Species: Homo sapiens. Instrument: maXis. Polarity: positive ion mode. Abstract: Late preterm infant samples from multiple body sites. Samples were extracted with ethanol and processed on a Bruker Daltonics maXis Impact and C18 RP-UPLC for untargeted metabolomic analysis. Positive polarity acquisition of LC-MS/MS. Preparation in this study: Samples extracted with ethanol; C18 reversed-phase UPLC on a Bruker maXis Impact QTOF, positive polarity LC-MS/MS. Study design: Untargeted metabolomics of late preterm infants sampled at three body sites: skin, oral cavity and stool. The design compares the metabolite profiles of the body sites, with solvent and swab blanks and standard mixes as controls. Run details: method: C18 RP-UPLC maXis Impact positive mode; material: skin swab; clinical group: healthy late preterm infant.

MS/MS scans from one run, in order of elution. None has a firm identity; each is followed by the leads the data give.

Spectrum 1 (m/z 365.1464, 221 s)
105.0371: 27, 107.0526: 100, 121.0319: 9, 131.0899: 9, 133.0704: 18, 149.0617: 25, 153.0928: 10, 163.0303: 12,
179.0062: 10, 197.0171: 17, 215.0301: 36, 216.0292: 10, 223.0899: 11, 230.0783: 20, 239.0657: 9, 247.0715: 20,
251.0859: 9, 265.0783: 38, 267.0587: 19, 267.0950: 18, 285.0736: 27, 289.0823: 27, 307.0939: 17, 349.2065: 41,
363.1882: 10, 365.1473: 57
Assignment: Tentative composition C19H22N2NaO4+. Another ion of the same compound would help confirm this.

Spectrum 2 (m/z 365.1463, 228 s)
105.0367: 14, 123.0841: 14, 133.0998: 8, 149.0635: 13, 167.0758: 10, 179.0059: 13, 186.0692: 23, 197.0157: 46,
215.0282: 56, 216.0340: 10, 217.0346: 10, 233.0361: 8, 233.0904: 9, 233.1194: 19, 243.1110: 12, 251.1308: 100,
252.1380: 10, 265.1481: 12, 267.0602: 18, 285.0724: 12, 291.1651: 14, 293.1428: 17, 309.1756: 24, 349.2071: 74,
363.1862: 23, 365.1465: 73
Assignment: Tentative composition C19H22N2NaO4+. Another ion of the same compound would help confirm this.

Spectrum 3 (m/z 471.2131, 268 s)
105.0373: 3, 133.0693: 4, 137.0639: 6, 149.1008: 4, 161.0627: 4, 162.0699: 4, 229.0933: 4, 233.0835: 55,
234.0849: 4, 235.0811: 9, 261.1157: 100 (C15H17O4+), 262.1194: 16, 263.1261: 4, 267.1089: 4 (C14H16N2NaO2+), 277.1272: 3, 309.1561: 40 (C17H22N2NaO2+),
310.1591: 8, 469.2513: 6
Assignment: Tentative composition C23H32N2NaO7+. Another ion of the same compound would help confirm this.
